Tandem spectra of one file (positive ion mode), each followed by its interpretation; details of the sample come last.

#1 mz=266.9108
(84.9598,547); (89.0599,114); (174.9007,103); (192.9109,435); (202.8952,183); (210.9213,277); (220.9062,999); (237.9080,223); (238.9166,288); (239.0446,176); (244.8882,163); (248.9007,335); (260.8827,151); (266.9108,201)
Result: Tentative composition C4H5BrNaO7+. (p = 0.51). Eluted at 509 s.
Assigned peaks: 266.9108: C4H5BrNaO7+ precursor; 248.9007: C4H3BrNaO6+ loss of H2O; 238.9166: C3H5BrNaO6+ loss of CO; 220.9062: C3H3BrNaO5+ loss of CH2O2; 210.9213: C2H5BrNaO5+ loss of C2O2; 202.8952: C3HBrNaO4+ loss of CH2O2 + H2O; 192.9109: C2H3BrNaO4+ loss of C2H2O3; 174.9007: C2HBrNaO3+ loss of C2H4O4

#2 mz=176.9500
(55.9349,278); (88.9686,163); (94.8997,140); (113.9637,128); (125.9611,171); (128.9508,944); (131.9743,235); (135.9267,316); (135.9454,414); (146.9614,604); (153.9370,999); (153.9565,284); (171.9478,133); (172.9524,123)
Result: Likely inorganic or metal-containing ion. (p = 0.80). Eluted at 507 s.

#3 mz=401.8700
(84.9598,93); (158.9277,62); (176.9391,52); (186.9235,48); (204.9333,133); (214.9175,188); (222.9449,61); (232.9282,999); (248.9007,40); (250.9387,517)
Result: Likely inorganic or metal-containing ion. (p = 0.80). Eluted at 508 s.

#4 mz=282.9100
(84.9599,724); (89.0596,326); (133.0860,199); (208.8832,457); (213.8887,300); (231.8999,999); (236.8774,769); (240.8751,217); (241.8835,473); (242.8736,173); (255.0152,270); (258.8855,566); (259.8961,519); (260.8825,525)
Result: Likely inorganic or metal-containing ion. (p = 0.80). Eluted at 508 s.

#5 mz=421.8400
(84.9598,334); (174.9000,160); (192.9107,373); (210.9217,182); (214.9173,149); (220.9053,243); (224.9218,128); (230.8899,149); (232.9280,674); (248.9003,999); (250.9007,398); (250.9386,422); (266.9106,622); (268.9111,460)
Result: Likely inorganic or metal-containing ion. (p = 0.80). Eluted at 508 s.

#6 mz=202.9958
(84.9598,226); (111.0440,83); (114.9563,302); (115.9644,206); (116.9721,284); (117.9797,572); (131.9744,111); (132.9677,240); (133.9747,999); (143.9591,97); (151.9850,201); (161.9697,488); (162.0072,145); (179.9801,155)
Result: Likely inorganic or metal-containing ion. (p = 0.80). Eluted at 507 s.

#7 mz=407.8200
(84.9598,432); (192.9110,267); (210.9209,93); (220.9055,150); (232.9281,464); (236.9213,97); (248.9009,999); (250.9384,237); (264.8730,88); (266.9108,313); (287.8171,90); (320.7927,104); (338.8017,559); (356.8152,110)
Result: Likely inorganic or metal-containing ion. (p = 0.80). Eluted at 509 s.

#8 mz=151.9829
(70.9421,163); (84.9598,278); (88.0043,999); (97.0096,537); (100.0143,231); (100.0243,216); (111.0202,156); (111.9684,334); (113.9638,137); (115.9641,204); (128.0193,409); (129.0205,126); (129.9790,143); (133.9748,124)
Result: Likely inorganic or metal-containing ion. This scan alone may not settle the call. (p = 0.78). Eluted at 508 s.

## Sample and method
Source given for the study: environmental samples
Instrument: Q Exactive
Preparation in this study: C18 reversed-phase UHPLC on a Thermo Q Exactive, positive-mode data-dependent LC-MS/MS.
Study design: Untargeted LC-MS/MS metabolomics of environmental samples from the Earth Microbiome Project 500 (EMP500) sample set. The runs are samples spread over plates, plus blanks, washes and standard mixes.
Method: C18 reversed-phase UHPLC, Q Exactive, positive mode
Title: EMP 500 Metabolomics
